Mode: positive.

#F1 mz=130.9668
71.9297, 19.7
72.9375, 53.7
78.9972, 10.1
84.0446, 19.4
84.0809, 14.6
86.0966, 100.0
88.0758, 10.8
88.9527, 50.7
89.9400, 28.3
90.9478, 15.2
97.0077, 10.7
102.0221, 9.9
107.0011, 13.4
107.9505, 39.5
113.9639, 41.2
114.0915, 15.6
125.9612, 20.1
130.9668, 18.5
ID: Reads as iron adduct ion (FeC2H5NO2+). Retention time: 71 s.

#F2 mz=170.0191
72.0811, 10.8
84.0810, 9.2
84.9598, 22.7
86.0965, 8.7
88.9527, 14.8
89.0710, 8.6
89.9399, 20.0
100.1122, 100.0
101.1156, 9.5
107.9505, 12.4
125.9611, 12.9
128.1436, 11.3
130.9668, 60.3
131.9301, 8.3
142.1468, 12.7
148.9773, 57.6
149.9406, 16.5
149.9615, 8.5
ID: No annotation. Retention time: 77 s.

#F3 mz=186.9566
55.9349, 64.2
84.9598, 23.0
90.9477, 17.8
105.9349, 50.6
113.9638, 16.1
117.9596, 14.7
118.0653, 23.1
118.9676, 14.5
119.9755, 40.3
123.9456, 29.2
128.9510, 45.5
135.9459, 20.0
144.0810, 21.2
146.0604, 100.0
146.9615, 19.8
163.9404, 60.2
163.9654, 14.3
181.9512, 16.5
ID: Likely inorganic or metal-containing ion. Retention time: 77 s.

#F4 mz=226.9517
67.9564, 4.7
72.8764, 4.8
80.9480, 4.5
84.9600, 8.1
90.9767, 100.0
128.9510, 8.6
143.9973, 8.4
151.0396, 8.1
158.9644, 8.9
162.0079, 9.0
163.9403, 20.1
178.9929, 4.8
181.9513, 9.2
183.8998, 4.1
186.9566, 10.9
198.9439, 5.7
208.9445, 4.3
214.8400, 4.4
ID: Likely inorganic or metal-containing ion. Retention time: 78 s.

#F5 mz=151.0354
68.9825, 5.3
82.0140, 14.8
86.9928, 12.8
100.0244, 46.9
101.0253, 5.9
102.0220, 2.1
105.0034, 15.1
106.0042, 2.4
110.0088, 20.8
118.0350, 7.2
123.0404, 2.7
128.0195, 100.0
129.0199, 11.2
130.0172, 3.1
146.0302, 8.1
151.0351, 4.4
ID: Reads as magnesium adduct ion (MgC5H7N2O2+). Retention time: 78 s.

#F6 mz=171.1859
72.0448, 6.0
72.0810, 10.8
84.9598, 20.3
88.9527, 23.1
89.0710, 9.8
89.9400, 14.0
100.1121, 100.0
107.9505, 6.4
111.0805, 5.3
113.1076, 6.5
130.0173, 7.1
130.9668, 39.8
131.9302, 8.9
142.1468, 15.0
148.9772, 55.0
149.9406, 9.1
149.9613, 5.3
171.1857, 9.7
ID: C10H23N2+; most likely C10H22N2 as [M+H]+. No structure assigned. Some main peaks are unassigned, so the spectrum may be mixed. Retention time: 80 s.

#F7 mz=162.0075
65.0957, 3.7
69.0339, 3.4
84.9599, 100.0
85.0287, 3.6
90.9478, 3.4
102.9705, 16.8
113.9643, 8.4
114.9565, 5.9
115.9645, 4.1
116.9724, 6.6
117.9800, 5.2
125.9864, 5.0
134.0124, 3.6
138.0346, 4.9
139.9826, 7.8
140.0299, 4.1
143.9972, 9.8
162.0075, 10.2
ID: Likely inorganic or metal-containing ion. Retention time: 84 s.

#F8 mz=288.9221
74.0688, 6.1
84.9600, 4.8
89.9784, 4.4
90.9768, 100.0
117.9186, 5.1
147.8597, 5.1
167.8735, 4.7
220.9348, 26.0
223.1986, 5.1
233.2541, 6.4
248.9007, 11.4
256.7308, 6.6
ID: Likely inorganic or metal-containing ion. Retention time: 84 s.

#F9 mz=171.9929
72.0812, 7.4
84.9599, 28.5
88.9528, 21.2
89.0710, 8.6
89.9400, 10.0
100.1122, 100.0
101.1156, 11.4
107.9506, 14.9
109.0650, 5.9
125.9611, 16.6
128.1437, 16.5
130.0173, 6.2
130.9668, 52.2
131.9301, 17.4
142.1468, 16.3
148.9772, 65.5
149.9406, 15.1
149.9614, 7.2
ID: Likely inorganic or metal-containing ion. Retention time: 92 s.

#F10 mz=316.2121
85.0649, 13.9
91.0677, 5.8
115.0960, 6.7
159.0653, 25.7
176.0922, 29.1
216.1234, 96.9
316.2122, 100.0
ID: Tentatively COC(=O)CCC(=O)OCCN1C(C)(C)CC(O)CC1(C)C (C16H29NO5, [M+H]+). Retention time: 93 s.
Peaks:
  85.0649 C5H9O+
  159.0653 C7H11O4+
  176.0922 C7H14NO4+
  216.1234 C10H18NO4+
  316.2122 precursor
Ranked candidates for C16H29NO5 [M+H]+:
  COC(=O)CCC(=O)OCCN1C(C)(C)CC(O)CC1(C)C 64%
  C=C(CC(=O)OC)OOCCN1C(C)(C)CC(O)CC1(C)C 6%
  COC(=O)CCC(=O)OCCN1C(C)(C)CCC(O)C1(C)C 3%
  other 27%

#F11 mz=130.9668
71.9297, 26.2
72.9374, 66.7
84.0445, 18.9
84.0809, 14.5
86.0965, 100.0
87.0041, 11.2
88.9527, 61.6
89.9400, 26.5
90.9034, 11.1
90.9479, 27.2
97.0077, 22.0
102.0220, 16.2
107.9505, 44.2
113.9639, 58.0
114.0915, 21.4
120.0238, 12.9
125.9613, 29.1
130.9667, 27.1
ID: Reads as iron adduct ion (FeC2H5NO2+). Retention time: 94 s.

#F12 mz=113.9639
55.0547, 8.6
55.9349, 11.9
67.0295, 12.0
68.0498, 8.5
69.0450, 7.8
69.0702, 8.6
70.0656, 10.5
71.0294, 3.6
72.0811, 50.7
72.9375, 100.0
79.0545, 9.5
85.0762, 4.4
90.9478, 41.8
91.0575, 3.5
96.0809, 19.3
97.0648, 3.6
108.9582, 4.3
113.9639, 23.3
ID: Reads as iron adduct ion (FeC2H4NO+). This scan alone may not settle the call. Retention time: 96 s.

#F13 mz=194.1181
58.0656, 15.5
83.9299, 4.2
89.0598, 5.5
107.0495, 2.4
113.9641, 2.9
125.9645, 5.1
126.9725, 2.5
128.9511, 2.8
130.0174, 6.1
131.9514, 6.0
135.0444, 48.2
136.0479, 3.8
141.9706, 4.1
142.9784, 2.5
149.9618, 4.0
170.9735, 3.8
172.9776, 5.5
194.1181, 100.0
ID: Ion formula probably C11H16NO2+. Retention time: 99 s.
Peaks:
  58.0656 C3H8N+
  107.0495 C7H7O+ (C4H9NO lost)
  135.0444 C8H7O2+ (C3H9N lost)
  194.1181 precursor
Ranked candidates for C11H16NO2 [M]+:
  (3-carboxyphenyl)methyl-trimethylazanium, C[N+](C)(C)Cc1cccc(C(=O)O)c1 40%
  (4-carboxyphenyl)methyl-trimethylazanium, C[N+](C)(C)Cc1ccc(C(=O)O)cc1 5%
  other 55%

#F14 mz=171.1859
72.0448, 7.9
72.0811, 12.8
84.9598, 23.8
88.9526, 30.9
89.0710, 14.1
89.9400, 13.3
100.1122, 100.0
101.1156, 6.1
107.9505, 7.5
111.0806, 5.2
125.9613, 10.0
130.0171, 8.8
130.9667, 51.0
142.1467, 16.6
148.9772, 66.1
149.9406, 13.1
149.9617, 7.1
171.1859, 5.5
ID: Ion formula probably C10H23N2+. Some main peaks are unassigned, so the spectrum may be mixed. Retention time: 101 s.

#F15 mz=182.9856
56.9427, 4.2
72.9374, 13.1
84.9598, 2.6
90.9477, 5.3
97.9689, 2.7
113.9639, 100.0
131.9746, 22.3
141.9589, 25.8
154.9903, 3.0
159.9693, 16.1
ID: Likely inorganic or metal-containing ion. Retention time: 102 s.

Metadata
Organism: Homo sapiens
Mass spectrometer: Q Exactive
This injection: material: serum
Dataset: U19 T1000 Serum Untargeted Metabolomics
